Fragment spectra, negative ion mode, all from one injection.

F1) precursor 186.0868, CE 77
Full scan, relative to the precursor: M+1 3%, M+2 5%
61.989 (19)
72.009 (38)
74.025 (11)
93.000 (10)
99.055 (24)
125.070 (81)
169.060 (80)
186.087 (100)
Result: Mass differences fit NH3 to 169.060. Retention 7.4 min.

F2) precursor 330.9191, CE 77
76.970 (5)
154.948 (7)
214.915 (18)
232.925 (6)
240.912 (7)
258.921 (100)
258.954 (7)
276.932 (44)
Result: Likely inorganic or metal-containing ion. Retention 7.4 min.

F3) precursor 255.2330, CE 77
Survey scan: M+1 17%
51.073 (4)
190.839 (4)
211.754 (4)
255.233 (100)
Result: Composition C16H31O2-; not identified further. Retention 7.4 min.

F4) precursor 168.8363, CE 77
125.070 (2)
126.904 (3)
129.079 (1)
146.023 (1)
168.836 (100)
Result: Likely inorganic or metal-containing ion. A better scan would help confirm this. Retention 7.4 min.

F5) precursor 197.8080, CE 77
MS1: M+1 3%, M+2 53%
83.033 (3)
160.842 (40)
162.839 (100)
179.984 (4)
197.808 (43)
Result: Likely inorganic or metal-containing ion. Retention 7.4 min.

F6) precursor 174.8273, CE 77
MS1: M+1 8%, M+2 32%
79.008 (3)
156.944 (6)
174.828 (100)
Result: Likely inorganic or metal-containing ion. A better scan would help confirm this. Retention 7.4 min.

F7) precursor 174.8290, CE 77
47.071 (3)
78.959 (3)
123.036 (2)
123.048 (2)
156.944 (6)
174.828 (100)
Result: Likely inorganic or metal-containing ion. A better scan would help confirm this. Retention 7.5 min.

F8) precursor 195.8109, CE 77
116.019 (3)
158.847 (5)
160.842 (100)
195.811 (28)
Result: Likely inorganic or metal-containing ion. A better scan would help confirm this. Retention 7.5 min.

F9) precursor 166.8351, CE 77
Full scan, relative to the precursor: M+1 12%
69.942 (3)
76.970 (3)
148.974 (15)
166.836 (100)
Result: Likely inorganic or metal-containing ion. A better scan would help confirm this. Retention 7.5 min.

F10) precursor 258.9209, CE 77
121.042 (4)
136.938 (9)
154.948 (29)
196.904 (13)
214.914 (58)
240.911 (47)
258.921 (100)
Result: Likely inorganic or metal-containing ion. Retention 7.5 min.

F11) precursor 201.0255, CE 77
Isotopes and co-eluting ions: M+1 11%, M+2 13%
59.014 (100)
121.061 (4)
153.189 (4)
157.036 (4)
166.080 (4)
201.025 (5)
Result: Formula candidates: C5H13O4S2- 0.08. Retention 7.5 min.

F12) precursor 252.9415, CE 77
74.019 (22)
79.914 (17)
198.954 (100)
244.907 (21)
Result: Likely inorganic or metal-containing ion. Retention 7.5 min.

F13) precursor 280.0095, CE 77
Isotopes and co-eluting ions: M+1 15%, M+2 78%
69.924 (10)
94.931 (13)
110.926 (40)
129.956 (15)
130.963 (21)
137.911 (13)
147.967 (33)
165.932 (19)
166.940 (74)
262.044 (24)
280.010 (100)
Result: Likely inorganic or metal-containing ion. Retention 7.5 min.

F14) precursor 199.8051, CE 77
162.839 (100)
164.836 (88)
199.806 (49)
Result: Likely inorganic or metal-containing ion. A better scan would help confirm this. Retention 7.5 min.

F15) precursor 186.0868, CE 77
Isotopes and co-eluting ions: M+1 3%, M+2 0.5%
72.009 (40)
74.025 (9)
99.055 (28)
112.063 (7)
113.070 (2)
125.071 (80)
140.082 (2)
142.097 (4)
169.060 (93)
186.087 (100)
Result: Mass differences fit NH3 to 169.060. Retention 7.5 min.

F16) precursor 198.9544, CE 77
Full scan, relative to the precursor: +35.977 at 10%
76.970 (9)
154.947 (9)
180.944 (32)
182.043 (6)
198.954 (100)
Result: Likely inorganic or metal-containing ion. Retention 7.5 min.

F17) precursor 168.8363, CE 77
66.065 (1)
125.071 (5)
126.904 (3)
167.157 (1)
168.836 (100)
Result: Likely inorganic or metal-containing ion. A better scan would help confirm this. Retention 7.5 min.

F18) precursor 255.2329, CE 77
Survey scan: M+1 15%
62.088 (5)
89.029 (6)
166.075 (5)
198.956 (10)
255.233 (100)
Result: Composition C16H31O2-; not identified further. Retention 7.5 min.

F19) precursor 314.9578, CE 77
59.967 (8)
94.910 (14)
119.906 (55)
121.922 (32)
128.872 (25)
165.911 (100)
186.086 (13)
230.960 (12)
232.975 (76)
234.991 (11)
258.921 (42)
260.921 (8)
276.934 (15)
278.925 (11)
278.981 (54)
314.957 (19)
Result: Likely inorganic or metal-containing ion. Retention 7.5 min.

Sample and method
Source: Escherichia coli
Mass spectrometer: Thermo Orbitrap Exploris 240
Dose: 4x MIC
Material: bacterial cell pellet
Strain: clinical isolate
Time: 4 h
Project: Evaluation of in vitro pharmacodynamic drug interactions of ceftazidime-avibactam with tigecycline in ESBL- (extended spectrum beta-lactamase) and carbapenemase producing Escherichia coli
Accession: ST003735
